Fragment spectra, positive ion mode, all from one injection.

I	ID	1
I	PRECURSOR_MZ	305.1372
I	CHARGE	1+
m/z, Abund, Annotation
51.022, 254, C4H3+
53.037, 262, C4H5+
55.018, 161, C3H3O+
65.037, 336, C5H5+
69.031, 323, 
77.038, 999, C6H5+
79.054, 279, C6H7+
81.073, 149, 
91.053, 952, C7H7+
101.039, 155, C8H5+
103.051, 386, 
115.053, 412, C9H7+
116.064, 153, 
117.065, 185, 
127.049, 244, 
128.062, 167, 
136.074, 135, 
147.045, 137, C9H7O2+
//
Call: Ion C17H21O5+, likely [M+H]+ of C17H20O5; structure open. (p = 0.82). Retention 1.5 min.

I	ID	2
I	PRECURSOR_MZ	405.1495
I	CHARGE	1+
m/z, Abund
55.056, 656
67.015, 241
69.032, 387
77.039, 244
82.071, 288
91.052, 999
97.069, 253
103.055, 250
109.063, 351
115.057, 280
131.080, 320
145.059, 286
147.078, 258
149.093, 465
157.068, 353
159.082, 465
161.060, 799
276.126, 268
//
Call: Small ions: 145.059 C5H9N2O3+, 131.080 C5H11N2O2+, 55.056 C4H7+. Retention 1.5 min.

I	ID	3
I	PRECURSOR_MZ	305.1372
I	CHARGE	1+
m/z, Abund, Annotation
53.036, 121, 
55.016, 214, C3H3O+
55.056, 118, 
65.039, 260, C5H5+
69.035, 105, C4H5O+
71.013, 175, C3H3O2+
77.037, 999, C6H5+
79.055, 157, C6H7+
91.054, 835, C7H7+
103.052, 172, 
105.069, 140, C8H9+
115.053, 186, C9H7+
116.061, 275, 
117.070, 258, C9H9+
127.052, 151, 
128.066, 263, 
129.072, 145, 
142.073, 191, 
//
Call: Ion C17H21O5+, likely [M+H]+ of C17H20O5; structure open. (p = 0.83). Retention 1.5 min.

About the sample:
Organism: Antarctic bacteria
Instrument: Agilent QTOF
Preparation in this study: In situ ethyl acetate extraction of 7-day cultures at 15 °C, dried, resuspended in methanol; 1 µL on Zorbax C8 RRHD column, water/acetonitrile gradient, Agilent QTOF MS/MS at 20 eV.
Medium: ES
Study: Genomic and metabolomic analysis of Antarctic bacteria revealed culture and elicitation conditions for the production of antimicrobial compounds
Keywords: Metabolome, Antarctic, Bacteria
